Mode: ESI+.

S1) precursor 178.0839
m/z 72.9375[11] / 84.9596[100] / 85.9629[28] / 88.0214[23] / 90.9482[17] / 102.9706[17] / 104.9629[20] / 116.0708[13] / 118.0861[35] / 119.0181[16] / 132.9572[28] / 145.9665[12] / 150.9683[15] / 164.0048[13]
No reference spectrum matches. No formula scored well. RT 7.3 min.

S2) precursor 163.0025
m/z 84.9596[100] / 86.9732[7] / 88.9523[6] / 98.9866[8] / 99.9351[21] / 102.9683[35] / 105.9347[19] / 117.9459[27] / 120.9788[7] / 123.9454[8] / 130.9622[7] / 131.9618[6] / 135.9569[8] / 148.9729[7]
Reads as inorganic or metal-containing ion. RT 7.3 min.

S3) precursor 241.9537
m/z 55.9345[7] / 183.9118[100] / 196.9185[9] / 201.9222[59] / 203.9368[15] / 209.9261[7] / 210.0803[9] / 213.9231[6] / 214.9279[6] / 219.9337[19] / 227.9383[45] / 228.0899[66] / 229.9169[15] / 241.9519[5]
Reads as inorganic or metal-containing ion. RT 7.3 min.

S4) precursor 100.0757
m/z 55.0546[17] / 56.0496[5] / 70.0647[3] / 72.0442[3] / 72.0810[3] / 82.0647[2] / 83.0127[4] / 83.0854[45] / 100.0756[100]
The ion is C5H10NO+. RT 7.3 min.

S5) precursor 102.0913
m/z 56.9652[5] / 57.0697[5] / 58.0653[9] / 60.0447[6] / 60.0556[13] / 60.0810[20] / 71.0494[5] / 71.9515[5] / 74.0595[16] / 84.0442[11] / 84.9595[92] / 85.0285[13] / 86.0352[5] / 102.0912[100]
Tentative composition C5H12NO+. RT 7.3 min.

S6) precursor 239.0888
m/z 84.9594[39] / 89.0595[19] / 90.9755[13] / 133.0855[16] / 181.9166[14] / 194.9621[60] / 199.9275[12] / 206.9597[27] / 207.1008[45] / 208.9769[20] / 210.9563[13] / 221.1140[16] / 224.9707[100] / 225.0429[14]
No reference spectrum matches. No formula scored well. RT 7.3 min.

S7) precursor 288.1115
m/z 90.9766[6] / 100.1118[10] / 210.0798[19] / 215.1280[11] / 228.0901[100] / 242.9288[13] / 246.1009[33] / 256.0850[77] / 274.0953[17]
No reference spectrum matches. No formula scored well. Mass differences fit CH4O to 256.0850, C2H2O to 246.1009, C2H4O2 to 228.0901. RT 7.3 min.

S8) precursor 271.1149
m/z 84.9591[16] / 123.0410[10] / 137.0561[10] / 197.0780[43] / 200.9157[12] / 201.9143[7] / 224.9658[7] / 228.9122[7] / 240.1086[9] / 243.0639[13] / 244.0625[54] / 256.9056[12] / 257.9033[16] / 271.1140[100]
Tentative composition C11H20NaO6+. The call may need more than this one scan. RT 7.3 min.

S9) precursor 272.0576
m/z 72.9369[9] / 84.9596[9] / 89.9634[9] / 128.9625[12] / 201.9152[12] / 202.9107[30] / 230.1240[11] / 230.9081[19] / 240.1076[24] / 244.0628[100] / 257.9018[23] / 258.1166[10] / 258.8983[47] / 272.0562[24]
Reads as iron adduct ion (FeC10H18NO4+). RT 7.3 min.

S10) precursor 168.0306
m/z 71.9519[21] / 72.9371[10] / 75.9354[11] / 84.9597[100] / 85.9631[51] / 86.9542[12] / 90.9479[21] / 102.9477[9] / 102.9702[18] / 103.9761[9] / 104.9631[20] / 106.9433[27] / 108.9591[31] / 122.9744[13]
Reads as inorganic or metal-containing ion. RT 7.3 min.

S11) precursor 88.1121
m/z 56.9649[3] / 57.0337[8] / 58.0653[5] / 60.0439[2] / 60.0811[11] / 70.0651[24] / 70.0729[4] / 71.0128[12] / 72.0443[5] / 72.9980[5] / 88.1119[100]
Ion C5H14N+, likely [M+H]+ of C5H13N; structure open. RT 7.4 min.

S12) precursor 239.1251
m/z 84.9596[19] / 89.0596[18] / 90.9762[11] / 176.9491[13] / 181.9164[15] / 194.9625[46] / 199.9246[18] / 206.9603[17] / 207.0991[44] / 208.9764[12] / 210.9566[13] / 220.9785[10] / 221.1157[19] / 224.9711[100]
Tentative composition C11H20NaO4+. RT 7.4 min.

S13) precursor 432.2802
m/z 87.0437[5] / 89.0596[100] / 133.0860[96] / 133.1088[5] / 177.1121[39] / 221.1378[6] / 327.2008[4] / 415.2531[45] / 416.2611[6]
[M+NH4]+ of C18H38O10, probably Nonaethylene glycol, OCCOCCOCCOCCOCCOCCOCCOCCOCCO. RT 7.4 min.
Chance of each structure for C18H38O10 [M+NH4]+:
- Nonaethylene glycol, OCCOCCOCCOCCOCCOCCOCCOCCOCCO (88%)
- not listed (12%)
Peak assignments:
- m/z 87.0437 C4H7O2+
- m/z 89.0596 C4H9O2+
- m/z 133.0860 C6H13O3+
- m/z 177.1121 C8H17O4+
- m/z 221.1378 C10H21O5+
- m/z 327.2008 C14H31O8+
- m/z 415.2531 C18H39O10+ (NH3 lost)

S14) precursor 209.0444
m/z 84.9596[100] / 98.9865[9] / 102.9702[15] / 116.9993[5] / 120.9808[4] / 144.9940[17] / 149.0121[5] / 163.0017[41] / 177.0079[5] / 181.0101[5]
Reads as calcium adduct ion (CaC5H12N3O2Na+). RT 7.4 min.

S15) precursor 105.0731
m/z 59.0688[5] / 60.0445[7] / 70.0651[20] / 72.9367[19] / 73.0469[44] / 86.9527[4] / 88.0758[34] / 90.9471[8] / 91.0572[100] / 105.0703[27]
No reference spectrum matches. No formula scored well. Mass differences fit CH4O to 73.0469. RT 7.4 min.

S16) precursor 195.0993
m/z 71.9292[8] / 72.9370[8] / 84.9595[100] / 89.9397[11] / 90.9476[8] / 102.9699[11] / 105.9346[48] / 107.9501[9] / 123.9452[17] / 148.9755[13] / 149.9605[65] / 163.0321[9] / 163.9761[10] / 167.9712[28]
Reads as inorganic or metal-containing ion. RT 7.4 min.

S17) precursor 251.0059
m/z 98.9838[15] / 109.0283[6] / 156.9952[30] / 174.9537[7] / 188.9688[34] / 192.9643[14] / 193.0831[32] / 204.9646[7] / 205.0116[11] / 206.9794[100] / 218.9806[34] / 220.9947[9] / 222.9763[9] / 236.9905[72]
Reads as inorganic or metal-containing ion. RT 7.4 min.

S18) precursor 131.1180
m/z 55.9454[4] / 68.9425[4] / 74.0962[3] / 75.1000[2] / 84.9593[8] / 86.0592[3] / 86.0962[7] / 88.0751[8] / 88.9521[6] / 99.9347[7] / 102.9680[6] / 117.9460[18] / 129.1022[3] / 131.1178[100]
Tentative composition C6H15N2O+. RT 7.4 min.

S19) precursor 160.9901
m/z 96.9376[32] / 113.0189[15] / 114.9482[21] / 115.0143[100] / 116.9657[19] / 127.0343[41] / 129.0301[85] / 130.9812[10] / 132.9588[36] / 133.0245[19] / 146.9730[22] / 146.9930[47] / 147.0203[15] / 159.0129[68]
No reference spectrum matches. No formula scored well. Mass differences fit C2H4 to 132.9588, C2H6O to 114.9482. RT 7.4 min.

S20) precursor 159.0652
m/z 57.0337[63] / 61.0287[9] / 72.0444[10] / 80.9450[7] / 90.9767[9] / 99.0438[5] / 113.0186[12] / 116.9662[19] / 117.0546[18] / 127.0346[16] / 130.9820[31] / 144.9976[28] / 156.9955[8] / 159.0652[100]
The ion is C7H11O4+. Possibly formed in the source. RT 7.4 min.

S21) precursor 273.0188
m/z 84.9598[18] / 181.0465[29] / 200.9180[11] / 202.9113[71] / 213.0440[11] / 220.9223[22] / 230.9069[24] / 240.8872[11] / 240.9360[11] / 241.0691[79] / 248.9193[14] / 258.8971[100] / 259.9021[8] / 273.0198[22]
Reads as inorganic or metal-containing ion. RT 7.4 min.

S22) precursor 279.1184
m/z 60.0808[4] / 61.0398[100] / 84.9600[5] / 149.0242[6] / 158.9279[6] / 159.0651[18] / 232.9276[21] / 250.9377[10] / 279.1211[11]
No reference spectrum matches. Candidate ion formulas, none certain: C10H19N2O7+ 0.25. RT 7.5 min.

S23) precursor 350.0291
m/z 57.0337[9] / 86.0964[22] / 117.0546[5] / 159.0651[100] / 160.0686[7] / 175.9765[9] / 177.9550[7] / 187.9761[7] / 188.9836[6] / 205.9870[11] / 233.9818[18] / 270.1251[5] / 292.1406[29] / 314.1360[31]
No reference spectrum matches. No formula scored well. RT 7.5 min.

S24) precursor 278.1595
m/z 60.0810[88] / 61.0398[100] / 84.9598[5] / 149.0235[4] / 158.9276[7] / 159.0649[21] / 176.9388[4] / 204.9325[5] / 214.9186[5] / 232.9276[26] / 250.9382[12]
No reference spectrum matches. No formula scored well. RT 7.5 min.

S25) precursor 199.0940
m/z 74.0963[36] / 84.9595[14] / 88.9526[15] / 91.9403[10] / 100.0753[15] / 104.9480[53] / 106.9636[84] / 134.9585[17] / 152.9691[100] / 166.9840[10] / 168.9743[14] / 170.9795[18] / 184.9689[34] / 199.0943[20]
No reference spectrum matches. No formula scored well. RT 7.5 min.

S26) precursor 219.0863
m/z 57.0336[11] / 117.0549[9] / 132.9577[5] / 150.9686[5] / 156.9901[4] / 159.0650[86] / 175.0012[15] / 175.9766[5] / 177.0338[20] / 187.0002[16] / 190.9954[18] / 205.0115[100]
The ion is C9H15O6+. Some main peaks are unassigned, so the spectrum may be mixed. RT 7.5 min.

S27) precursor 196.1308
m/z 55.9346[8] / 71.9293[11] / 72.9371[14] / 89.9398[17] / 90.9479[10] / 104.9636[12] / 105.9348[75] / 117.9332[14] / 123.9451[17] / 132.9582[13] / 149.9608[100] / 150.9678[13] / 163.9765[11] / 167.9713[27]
Reads as inorganic or metal-containing ion. RT 7.5 min.

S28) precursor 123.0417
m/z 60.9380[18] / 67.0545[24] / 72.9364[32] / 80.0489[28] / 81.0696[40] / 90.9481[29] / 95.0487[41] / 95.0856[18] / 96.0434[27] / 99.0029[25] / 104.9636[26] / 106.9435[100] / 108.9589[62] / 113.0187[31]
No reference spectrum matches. No formula scored well. RT 7.5 min.

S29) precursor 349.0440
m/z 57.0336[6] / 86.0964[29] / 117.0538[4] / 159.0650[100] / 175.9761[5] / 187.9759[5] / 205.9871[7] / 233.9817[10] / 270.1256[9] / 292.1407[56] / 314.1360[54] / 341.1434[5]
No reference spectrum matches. No formula scored well. RT 7.5 min.

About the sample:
Organism or sample type: Mus musculus
Acquired on: Q Exactive HF
Material: pancreatic islets
Dataset: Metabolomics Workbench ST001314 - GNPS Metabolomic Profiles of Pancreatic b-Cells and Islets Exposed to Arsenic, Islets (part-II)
